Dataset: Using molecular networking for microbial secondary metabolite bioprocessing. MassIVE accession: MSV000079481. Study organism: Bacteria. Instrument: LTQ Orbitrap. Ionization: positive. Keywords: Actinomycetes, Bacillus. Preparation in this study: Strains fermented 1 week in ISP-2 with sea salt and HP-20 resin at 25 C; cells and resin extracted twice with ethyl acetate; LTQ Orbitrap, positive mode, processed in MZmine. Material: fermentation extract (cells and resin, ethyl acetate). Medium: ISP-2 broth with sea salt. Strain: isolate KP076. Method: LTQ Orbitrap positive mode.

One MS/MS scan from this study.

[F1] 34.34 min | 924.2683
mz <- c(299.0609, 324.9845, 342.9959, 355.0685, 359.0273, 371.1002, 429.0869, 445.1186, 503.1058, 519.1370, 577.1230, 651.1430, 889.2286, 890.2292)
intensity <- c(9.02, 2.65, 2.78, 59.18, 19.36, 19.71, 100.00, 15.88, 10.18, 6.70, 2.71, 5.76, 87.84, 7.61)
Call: Reads as siloxane background ion. Confidence 0.95.
